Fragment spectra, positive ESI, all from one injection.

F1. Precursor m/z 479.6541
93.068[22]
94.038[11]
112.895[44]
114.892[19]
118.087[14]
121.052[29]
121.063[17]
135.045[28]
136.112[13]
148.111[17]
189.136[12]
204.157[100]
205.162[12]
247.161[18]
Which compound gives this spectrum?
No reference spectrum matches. No formula scored well. Low-mass fragments fit 136.112 C9H14N+, 118.087 C5H12NO2+. Elutes at 7.3 min.

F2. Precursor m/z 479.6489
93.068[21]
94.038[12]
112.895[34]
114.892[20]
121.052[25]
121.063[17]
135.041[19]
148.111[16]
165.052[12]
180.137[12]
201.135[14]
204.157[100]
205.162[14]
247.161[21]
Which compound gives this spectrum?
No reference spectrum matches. No formula scored well. Elutes at 7.3 min.

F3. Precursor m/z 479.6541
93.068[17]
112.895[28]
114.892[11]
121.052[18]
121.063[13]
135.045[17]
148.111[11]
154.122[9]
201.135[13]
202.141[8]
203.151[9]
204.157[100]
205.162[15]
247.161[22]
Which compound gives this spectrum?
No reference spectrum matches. No formula scored well. Elutes at 7.3 min.

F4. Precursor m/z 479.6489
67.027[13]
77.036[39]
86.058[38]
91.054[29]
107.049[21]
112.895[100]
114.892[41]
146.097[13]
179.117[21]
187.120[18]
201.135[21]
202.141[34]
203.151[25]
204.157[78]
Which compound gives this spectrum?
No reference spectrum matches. No formula scored well. Low-mass fragments fit 107.049 C7H7O+. Elutes at 7.2 min.

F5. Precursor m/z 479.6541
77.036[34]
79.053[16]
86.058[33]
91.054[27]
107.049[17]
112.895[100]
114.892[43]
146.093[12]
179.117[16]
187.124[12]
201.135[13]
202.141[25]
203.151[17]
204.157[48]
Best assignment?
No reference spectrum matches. No formula scored well. Low-mass fragments fit 107.049 C7H7O+. Elutes at 7.3 min.

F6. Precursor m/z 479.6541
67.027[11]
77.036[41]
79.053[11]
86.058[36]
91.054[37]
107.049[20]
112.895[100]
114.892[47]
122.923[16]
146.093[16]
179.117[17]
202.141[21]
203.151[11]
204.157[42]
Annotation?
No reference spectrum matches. No formula scored well. Low-mass fragments fit 107.049 C7H7O+. Elutes at 7.3 min.

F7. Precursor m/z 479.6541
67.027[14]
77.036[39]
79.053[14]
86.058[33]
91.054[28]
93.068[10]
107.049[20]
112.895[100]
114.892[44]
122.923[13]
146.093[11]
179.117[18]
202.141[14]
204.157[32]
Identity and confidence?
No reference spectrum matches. No formula scored well. Low-mass fragments fit 107.049 C7H7O+. Elutes at 7.3 min.

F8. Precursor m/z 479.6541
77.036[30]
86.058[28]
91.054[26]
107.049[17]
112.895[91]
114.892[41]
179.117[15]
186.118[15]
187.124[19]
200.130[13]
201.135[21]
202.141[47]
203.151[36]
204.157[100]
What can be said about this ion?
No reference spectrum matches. No formula scored well. Low-mass fragments fit 107.049 C7H7O+. Elutes at 7.2 min.

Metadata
Method: in-house method, reversed-phase LC-HRMS
Run type: blank
